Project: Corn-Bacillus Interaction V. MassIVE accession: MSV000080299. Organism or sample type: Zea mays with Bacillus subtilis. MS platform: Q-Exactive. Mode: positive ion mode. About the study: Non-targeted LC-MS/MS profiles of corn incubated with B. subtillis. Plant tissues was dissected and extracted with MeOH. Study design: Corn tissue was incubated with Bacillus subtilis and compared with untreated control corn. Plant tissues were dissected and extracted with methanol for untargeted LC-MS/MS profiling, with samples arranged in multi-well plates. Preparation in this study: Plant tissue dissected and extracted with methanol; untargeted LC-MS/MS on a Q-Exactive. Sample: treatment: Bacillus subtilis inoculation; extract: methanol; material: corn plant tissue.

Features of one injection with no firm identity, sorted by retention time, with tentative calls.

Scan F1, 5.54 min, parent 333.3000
89.0599:100 151.0967:49[C6H15O4+] 91.0543:37[C7H7+] 85.1013:33[C6H13+] 240.2684:19 133.0876:16 129.9892:13 107.0714:7 92.0585:6 241.2754:6 90.0639:5 152.1013:4 333.2990:3[C19H41O4+ (precursor)] 309.8806:3 109.1024:2 90.9774:2
Result: Ion formula probably C19H41O4+. Another ion of the same compound would help confirm this.

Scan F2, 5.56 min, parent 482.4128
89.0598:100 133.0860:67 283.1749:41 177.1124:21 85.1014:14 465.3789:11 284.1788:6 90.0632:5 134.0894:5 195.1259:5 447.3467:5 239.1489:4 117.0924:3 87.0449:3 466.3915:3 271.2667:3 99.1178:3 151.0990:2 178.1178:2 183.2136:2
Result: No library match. No formula scored well.

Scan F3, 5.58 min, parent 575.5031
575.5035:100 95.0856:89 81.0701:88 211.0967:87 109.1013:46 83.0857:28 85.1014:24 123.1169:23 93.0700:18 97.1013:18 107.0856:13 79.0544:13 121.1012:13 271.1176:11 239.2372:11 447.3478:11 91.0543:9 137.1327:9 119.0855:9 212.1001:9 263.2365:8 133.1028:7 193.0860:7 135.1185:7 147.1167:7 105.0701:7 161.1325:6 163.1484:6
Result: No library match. Tentative formulas, best first: C37H67O4+ (score 0.83, explains 93%). Assuming C37H67O4+: fragment formulas: 447.3478 C28H47O4+, 263.2365 C18H31O+, 239.2372 C16H31O+, 211.0967 C11H15O4+, 193.0860 C11H13O3+, 163.1484 C12H19+, 161.1325 C12H17+, 147.1167 C11H15+, 137.1327 C10H17+, 123.1169 C9H15+, 121.1012 C9H13+, 119.0855 C9H11+, 109.1013 C8H13+, 107.0856 C8H11+, 105.0701 C8H9+, 97.1013 C7H13+, 95.0856 C7H11+, 93.0700 C7H9+, 91.0543 C7H7+, 85.1014 C6H13+, 83.0857 C6H11+, 81.0701 C6H9+, 79.0544 C6H7+.

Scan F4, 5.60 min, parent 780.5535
184.0735:100 146.9819:52[C2H5NaO4P+] 86.0966:32[C5H12N+] 117.0911:26[C6H13O2+] 102.0676:21 597.4851:19 124.0807:18 146.0939:17[C8H13NNa+] 89.0598:16 133.0861:16 87.0442:15[C4H7O2+] 80.0546:14 721.4787:13[C39H71NaO8P+ (loss of C3H9N)] 780.5499:12[C42H80NNaO8P+ (precursor)] 168.1070:10 598.4914:10[C33H70NNaO4P+] 115.0755:10[C6H11O2+] 190.1204:8[C10H17NNaO+] 177.1149:8 175.1332:7[C9H19O3+] 447.3462:7 95.0856:6[C7H11+] 722.4810:6 233.1747:6[C12H25O4+] 125.0000:6 81.0701:6[C6H9+] 212.1331:5 599.4983:5
Result: Ion formula probably C42H80NNaO8P+. Class: Glycerophospholipids.

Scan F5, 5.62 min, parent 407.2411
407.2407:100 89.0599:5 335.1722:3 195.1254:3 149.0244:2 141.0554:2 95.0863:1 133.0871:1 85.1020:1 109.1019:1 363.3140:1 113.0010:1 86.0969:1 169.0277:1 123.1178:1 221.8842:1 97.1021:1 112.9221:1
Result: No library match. No formula scored well.

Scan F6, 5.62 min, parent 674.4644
267.1226:100[C14H19O5+] 323.1852:85[C18H27O5+] 415.1755:35 527.3006:27 163.1119:26[C11H15O+] 471.2381:26 324.1885:19 433.1861:18[C23H29O8+] 268.1260:16 219.1747:15[C15H23O+ from *Cc1cc(C(C)(C)C)c(O)c(C(C)(C)C)c1] 107.0492:13[C7H7O+ hydroxybenzyl] 489.2486:13[C27H37O8+] 149.0599:12[C9H9O2+] 528.3041:11 83.0493:10[C5H7O+] 416.1790:10 102.0677:10 117.0910:10[C6H13O2+] 124.0807:10 472.2412:9 146.0939:7 80.0547:6 168.1071:6 101.0598:6[C5H9O2+] 161.0811:5[C7H13O4+] 434.1884:5 89.0598:5 545.3091:5[C31H45O8+]
Result: Likely CC(C)(C)c1cc(CCC(=O)OCC(CO)(CO)COC(=O)CCc2cc(C(C)(C)C)c(O)c(C(C)(C)C)c2)cc(C(C)(C)C)c1O (C39H60O8, [M+NH4]+).
Structure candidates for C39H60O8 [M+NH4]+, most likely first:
CC(C)(C)c1cc(CCC(=O)OCC(CO)(CO)COC(=O)CCc2cc(C(C)(C)C)c(O)c(C(C)(C)C)c2)cc(C(C)(C)C)c1O, p=75%
other, p=25%

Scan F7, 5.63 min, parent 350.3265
89.0598:100 151.0967:84[C6H15O4+] 133.0861:25 85.1014:16[C6H13+] 333.3000:15[C19H41O4+ (loss of NH3)] 152.1000:7 107.0704:6[C4H11O3+] 90.0632:6 334.3024:4 134.0893:2 97.1014:2 271.2619:2
Result: Tentatively 2-[2-(2-tridecoxyethoxy)ethoxy]ethanol, CCCCCCCCCCCCCOCCOCCOCCO or a related isomer (C19H40O4, [M+NH4]+).
Structure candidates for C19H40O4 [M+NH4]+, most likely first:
2-[2-(2-tridecoxyethoxy)ethoxy]ethanol, CCCCCCCCCCCCCOCCOCCOCCO, p=56%
2-[2-[2-(11-methyldodecoxy)ethoxy]ethoxy]ethanol, CC(C)CCCCCCCCCCOCCOCCOCCO, p=7%
other, p=37%

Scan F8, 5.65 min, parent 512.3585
238.1438:100[C13H20NO3+] 200.1282:82[C10H18NO3+] 127.0390:52[C6H7O3+] 382.2222:45[C20H32NO6+] 438.2850:40[C24H40NO6+ (loss of C4H10O)] 99.0442:39[C5H7O2+] 266.1386:39[C14H20NO4+] 182.0813:31[C9H12NO3+] 340.2119:29[C18H30NO5+] 284.1487:27[C14H22NO5+] 256.2634:21[C16H34NO+] 145.0515:21[C9H7NO+•] 294.2057:21[C17H28NO3+] 210.0760:20[C10H12NO4+] 283.2627:20[C18H35O2+] 144.0657:18[C6H10NO3+] 109.0285:17[C6H5O2+] 228.0866:17[C10H14NO5+] 439.2879:16 239.1511:16[C13H21NO3+•] 326.1588:16[C16H24NO6+] 84.0454:13[C4H6NO+] 322.2015:12[C18H28NO4+] 452.3364:11[C26H46NO5+ (loss of C2H4O2)] 383.2274:10 200.0923:10[C9H14NO4+] 183.1045:9 98.0612:8
Result: Ion formula probably C28H50NO7+.

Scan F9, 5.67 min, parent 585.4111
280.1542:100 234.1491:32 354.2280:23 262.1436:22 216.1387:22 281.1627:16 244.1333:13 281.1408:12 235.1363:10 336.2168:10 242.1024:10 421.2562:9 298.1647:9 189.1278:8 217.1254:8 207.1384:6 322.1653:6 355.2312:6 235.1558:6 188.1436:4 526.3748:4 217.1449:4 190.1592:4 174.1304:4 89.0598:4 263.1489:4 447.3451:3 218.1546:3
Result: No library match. Tentative formulas, best first: C31H57N2O8+ (score 0.20, explains 93%).

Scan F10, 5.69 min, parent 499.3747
254.1387:100[C13H20NO4+] 236.1283:80[C13H18NO3+] 190.1228:28[C12H16NO+] 310.2008:18[C17H28NO4+] 208.1335:18[C12H18NO2+] 255.1420:16 163.1119:13[C11H15O+] 237.1316:12 218.1178:8[C13H16NO2+] 181.1221:7[C11H17O2+] 162.1279:7[C11H16N+] 107.0493:6[C7H7O+] 209.1173:6[C12H17O3+] 440.3370:5[C25H46NO5+ (loss of C2H5NO)] 216.0870:5[C9H14NO5+] 191.1065:4[C12H15O2+] 191.1258:4 198.0762:4[C9H12NO4+] 145.1012:4 311.2039:4 121.1013:4 335.2195:4 447.3466:3 180.1385:3 209.1368:3 328.2115:3 147.1170:3 156.0657:3
Result: Ion formula probably C27H51N2O6+.

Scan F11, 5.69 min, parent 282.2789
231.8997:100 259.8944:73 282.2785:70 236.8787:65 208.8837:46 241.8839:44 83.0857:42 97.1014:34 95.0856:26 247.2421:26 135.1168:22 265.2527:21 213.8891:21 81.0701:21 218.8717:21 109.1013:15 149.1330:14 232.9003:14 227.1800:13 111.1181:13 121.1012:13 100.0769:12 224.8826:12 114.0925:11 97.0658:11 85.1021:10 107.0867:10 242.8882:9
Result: Composition C18H36NO+; not identified further.

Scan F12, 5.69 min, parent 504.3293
504.3297:100[C27H47NNaO6+ (precursor)] 444.3087:17[C25H43NNaO4+ (loss of C2H4O2)] 254.1386:10[C13H20NO4+] 236.1283:10[C13H18NO3+] 332.1835:6[C17H27NNaO4+] 445.3147:6 190.1254:5 163.1142:5 208.1364:5 392.2103:4 216.1039:3 388.2521:1 255.1442:1 181.1248:1 199.0996:1 218.1206:1 197.0837:1 107.0505:1 165.0452:1 307.2358:1 393.2093:1 109.1031:1
Result: Ion formula probably C27H47NNaO6+. This scan alone may not settle the call.

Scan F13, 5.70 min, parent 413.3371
228.1232:100[C11H18NO4+] 210.1126:72[C11H16NO3+] 119.0857:64[C9H11+] 182.1177:35[C10H16NO2+] 136.1122:31[C9H14N+] 266.1747:23 155.1068:17[C9H15O2+] 164.1073:16[C10H14NO+] 200.1284:13[C10H18NO3+] 229.1269:12 168.1022:11[C9H14NO2+] 211.1166:10 150.0915:10[C9H12NO+] 192.1027:7[C11H14NO2+] 109.1014:6[C8H13+] 137.0982:6 228.1022:6 135.0807:6[C9H11O+] 181.0868:5[C10H13O3+] 267.1826:5 95.0867:4 209.0836:4 107.0870:4 121.1027:4 165.1132:3 137.1170:3 183.1235:3
Result: Ion formula probably C23H45N2O4+.

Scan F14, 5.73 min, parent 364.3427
89.0599:100 151.0967:66[C6H15O4+] 133.0861:26 85.1014:21[C6H13+] 347.3160:14[C20H43O4+ (loss of NH3)] 107.0704:6[C4H11O3+] 152.1001:5 90.0631:5 348.3194:4 103.0755:4 97.1014:4 87.0806:3 83.0858:3 111.1171:3 271.2638:3
Result: Tentatively 2-[2-(2-tetradecoxyethoxy)ethoxy]ethanol, CCCCCCCCCCCCCCOCCOCCOCCO or a related isomer (C20H42O4, [M+NH4]+).
Structure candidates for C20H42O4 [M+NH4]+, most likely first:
2-[2-(2-tetradecoxyethoxy)ethoxy]ethanol, CCCCCCCCCCCCCCOCCOCCOCCO, p=61%
other, p=39%

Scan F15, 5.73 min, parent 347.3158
89.0598:100 151.0967:35[C6H15O4+] 85.1014:33[C6H13+] 133.0860:18 107.0704:6[C4H11O3+] 87.0815:5 97.1021:5[C7H13+] 103.0765:5 90.0639:4
Result: Likely 2-[2-(2-tetradecoxyethoxy)ethoxy]ethanol, CCCCCCCCCCCCCCOCCOCCOCCO or a close isomer (C20H42O4, [M+H]+).
Structure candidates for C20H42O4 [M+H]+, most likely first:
2-[2-(2-tetradecoxyethoxy)ethoxy]ethanol, CCCCCCCCCCCCCCOCCOCCOCCO, p=72%
other, p=28%

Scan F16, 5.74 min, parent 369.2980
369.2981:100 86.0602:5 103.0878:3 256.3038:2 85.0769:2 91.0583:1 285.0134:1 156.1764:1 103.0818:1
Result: Composition C20H42NaO4+; not identified further. Another ion of the same compound would help confirm this.

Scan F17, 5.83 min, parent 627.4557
308.1487:100[C16H22NO5+] 266.1385:84[C14H20NO4+] 284.1489:38[C14H22NO5+] 396.2747:27[C22H38NO5+] 568.4215:21[C32H58NO7+ (loss of C2H5NO)] 309.1524:19 244.1332:19[C15H18NO2+] 262.1436:19[C15H20NO3+] 290.1383:16[C16H20NO4+] 216.1386:15[C14H18NO+] 267.1425:15 364.2128:15 456.2968:13[C24H42NO7+] 234.1490:12[C14H20NO2+] 248.1279:12[C14H18NO3+] 280.1542:11[C15H22NO4+] 326.1602:10[C16H24NO6+] 183.0656:8[C9H11O4+] 355.0695:8 137.0600:7[C8H9O2+] 447.3494:7 182.0814:7[C9H12NO3+] 272.1284:7[C16H18NO3+] 91.0577:7 285.0094:6 569.4260:6 397.2789:6 218.1543:6[C14H20NO+]
Result: Ion formula probably C34H63N2O8+.

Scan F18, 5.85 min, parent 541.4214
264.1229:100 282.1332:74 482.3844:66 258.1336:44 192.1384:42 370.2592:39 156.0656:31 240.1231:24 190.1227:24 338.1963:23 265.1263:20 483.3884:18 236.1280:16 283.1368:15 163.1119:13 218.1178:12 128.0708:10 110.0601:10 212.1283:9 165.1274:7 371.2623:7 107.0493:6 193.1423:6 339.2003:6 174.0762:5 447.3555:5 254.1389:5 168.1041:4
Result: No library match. Tentative formulas, best first: C30H57N2O6+ (score 0.45, explains 87%).

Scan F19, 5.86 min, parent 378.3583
85.1014:100[C6H13+] 117.0913:21[C6H13O2+] 89.0599:21 151.0967:19[C6H15O4+] 227.2364:14 99.1170:13[C7H15+] 285.2784:13[C18H37O2+ (loss of C3H11NO2)] 113.1338:10 133.0877:8 361.3373:8 97.1023:8 86.1054:7 169.1969:4 111.1175:3 179.0932:3 286.2881:3 83.0860:2 133.0784:2
Result: Tentatively 1-[1-(1-dodecoxypropan-2-yloxy)propan-2-yloxy]propan-2-ol, CCCCCCCCCCCCOCC(C)OCC(C)OCC(C)O or a related isomer (C21H44O4, [M+NH4]+). Class: Organooxygen compounds.
Structure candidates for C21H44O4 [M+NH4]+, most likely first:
1-[1-(1-dodecoxypropan-2-yloxy)propan-2-yloxy]propan-2-ol, CCCCCCCCCCCCOCC(C)OCC(C)OCC(C)O, p=56%
2-[2-(2-pentadecoxyethoxy)ethoxy]ethanol, CCCCCCCCCCCCCCCOCCOCCOCCO, p=5%
2-[2-(2-dodecoxypropoxy)propoxy]propan-1-ol, CCCCCCCCCCCCOC(C)COC(C)COC(C)CO, p=3%
other, p=36%
